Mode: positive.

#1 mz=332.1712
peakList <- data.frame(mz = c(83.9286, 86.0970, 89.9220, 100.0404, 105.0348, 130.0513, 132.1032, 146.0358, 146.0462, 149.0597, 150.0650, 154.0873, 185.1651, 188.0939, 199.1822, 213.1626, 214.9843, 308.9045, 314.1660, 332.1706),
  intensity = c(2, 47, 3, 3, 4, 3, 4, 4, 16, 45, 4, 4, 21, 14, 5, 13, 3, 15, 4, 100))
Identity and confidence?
Small ions: 146.0462 C6H4N5+, 86.0970 C5H12N+. Commonly read as 86.0970 (leucine or isoleucine immonium), though other structures fit. Tentative formulas, best first: C16H22N5O3+ 0.17. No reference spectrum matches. Eluted at 52 s.

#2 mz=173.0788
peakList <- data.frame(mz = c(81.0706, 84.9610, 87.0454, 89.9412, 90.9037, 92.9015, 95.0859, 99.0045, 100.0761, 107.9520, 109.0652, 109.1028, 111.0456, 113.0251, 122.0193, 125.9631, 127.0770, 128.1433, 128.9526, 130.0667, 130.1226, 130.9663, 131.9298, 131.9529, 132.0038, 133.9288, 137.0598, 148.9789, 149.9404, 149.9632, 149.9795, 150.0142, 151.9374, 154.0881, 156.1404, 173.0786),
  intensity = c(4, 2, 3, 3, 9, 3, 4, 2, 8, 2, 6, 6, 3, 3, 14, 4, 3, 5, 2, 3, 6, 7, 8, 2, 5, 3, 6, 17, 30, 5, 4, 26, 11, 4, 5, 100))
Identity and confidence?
Ion formula probably C6H14NaO4+. The call may need more than this one scan. Eluted at 55 s.

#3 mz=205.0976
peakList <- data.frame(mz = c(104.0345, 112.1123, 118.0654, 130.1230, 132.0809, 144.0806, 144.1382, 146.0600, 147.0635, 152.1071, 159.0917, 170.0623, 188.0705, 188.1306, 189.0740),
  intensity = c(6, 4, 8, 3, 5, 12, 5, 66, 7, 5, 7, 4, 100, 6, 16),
  ion = c(NA, NA, "C8H8N+ (*c1c[nH]c2ccccc12)", NA, "C9H10N+ (*Cc1c[nH]c2ccccc12)", "C10H10N+", NA, "C9H8NO+", NA, NA, "C10H11N2+ tryptophan immonium", NA, "C11H10NO2+", NA, NA))
Annotation?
Likely Tryptophan, NC(Cc1c[nH]c2ccccc12)C(=O)O (C11H12N2O2, [M+H]+). Likely class: Indoles and derivatives. Estimated probability 0.83. Eluted at 54 s.
Candidates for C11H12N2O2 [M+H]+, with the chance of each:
Tryptophan, NC(Cc1c[nH]c2ccccc12)C(=O)O 83%
none of these 17%

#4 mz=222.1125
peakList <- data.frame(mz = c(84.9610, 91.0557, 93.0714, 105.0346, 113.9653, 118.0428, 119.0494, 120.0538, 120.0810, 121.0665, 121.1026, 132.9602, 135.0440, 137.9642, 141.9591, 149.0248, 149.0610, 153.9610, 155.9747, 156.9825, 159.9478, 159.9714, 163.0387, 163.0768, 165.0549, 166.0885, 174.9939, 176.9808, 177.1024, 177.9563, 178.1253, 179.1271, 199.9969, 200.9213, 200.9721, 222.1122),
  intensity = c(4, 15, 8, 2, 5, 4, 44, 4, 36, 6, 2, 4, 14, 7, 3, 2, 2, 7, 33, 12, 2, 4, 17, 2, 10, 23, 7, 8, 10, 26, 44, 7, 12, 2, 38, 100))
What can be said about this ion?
Composition C12H16NO3+; not identified further. Eluted at 55 s.

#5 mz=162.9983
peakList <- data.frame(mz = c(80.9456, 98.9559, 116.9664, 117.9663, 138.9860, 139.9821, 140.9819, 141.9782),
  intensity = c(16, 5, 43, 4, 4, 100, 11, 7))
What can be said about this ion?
Reads as inorganic or metal-containing ion. Estimated probability 0.80. Eluted at 49 s.

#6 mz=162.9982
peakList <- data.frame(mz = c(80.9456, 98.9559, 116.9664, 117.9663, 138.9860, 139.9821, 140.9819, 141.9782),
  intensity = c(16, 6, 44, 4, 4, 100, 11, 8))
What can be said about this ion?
Reads as inorganic or metal-containing ion. Estimated probability 0.80. Eluted at 55 s.

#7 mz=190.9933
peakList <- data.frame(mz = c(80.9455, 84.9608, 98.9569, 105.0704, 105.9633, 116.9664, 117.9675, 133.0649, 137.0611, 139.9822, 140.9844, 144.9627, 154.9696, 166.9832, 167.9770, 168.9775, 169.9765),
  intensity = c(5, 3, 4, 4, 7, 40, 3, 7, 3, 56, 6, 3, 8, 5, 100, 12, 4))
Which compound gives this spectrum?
Reads as inorganic or metal-containing ion. Estimated probability 0.80. Eluted at 53 s.

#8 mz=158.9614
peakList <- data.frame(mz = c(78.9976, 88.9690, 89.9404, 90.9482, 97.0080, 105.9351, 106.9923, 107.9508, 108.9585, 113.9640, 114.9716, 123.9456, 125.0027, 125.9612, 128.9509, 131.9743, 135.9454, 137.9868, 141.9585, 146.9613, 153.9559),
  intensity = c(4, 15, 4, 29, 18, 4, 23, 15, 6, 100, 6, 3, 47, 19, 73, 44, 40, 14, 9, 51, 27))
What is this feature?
Reads as inorganic or metal-containing ion. Estimated probability 0.80. Eluted at 54 s.

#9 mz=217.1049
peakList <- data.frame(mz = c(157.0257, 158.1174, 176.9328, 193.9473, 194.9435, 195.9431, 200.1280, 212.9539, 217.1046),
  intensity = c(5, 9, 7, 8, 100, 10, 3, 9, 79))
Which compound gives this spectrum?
Reads as inorganic or metal-containing ion. Estimated probability 0.80. Eluted at 50 s.

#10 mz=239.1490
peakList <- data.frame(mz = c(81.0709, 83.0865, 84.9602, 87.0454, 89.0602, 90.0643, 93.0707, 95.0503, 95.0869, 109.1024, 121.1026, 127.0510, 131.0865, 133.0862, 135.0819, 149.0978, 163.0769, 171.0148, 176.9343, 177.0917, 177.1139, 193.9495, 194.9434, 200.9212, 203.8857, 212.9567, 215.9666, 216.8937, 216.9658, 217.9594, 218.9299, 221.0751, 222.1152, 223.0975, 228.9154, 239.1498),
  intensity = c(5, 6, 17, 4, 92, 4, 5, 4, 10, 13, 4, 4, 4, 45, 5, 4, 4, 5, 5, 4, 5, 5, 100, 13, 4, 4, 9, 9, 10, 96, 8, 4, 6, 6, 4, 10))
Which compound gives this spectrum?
Composition C10H23O6+; not identified further. Much of the strong signal is not assigned to this ion. Eluted at 50 s.

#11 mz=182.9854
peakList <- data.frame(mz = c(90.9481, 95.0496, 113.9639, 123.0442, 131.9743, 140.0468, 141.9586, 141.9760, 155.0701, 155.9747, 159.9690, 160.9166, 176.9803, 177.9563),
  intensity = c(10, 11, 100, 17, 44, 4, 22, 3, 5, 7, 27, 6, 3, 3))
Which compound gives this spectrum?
Likely iron adduct ion: FeC5H7N2O2+. Estimated probability 0.93. Eluted at 54 s.

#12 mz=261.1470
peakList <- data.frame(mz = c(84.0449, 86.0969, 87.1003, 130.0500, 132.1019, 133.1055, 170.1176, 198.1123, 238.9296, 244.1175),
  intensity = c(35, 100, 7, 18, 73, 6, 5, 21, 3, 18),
  ion = c("C4H6NO+", "C5H12N+", NA, "C5H8NO3+", "C6H14NO2+", NA, "C9H16NO2+", "C10H16NO3+", NA, "C11H18NO5+"))
Best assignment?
Tentatively gamma-Glutamylleucine, CC(C)CC(NC(=O)CCC(N)C(=O)O)C(=O)O or a related isomer (C11H20N2O5, [M+H]+). Estimated probability 0.66. Eluted at 51 s.
Candidates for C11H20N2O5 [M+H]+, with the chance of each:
gamma-Glutamylleucine, CC(C)CC(NC(=O)CCC(N)C(=O)O)C(=O)O 38%
gamma-Glu-Ile, CCC(C)C(NC(=O)CCC(N)C(=O)O)C(=O)O 11%
2-[[(4S)-4-amino-4-carboxybutanoyl]amino]hexanoic acid, CCCCC(NC(=O)CCC(N)C(=O)O)C(=O)O 3%
none of these 48%

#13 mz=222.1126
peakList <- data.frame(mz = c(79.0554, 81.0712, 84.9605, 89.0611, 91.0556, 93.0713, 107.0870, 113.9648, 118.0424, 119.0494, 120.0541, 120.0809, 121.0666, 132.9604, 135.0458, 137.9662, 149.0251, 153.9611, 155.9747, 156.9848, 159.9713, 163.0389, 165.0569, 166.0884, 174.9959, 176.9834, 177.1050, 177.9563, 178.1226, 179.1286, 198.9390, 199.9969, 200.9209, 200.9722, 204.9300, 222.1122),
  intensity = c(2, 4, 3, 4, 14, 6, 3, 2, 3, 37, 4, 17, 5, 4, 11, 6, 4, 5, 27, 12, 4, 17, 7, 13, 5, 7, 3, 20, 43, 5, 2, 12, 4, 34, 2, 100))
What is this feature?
Composition C12H16NO3+; not identified further. Eluted at 49 s.

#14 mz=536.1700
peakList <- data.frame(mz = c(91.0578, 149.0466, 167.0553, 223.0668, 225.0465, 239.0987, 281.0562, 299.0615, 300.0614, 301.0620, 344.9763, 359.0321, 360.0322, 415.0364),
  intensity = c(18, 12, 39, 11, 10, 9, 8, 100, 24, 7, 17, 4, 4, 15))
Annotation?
Reads as siloxane background ion. Estimated probability 0.95. Eluted at 50 s.

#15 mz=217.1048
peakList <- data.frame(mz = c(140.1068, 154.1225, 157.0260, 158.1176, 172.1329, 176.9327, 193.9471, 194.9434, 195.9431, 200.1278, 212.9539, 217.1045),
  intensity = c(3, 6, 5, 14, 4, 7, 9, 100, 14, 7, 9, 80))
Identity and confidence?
Reads as inorganic or metal-containing ion. Estimated probability 0.80. Eluted at 56 s.

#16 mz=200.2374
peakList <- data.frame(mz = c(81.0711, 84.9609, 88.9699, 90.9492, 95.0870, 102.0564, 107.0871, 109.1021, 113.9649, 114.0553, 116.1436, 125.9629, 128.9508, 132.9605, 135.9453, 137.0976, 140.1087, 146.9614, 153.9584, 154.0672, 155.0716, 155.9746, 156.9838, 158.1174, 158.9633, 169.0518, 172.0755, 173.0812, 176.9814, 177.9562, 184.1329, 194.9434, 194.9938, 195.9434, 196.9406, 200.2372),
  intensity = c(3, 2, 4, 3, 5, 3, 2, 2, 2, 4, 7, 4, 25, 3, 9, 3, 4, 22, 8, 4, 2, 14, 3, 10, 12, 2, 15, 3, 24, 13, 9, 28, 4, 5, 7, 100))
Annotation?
Reads as inorganic or metal-containing ion. Estimated probability 0.80. Eluted at 56 s.

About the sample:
Organism listed for the study: Homo sapiens
Instrument: Q Exactive
Preparation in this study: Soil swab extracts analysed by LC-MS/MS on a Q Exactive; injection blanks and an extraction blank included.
Setting: pine forest
Treatment: corpse decomposition
Time: 16 days since placement
Health: post rupture
Material: soil beneath corpse left hip
Study: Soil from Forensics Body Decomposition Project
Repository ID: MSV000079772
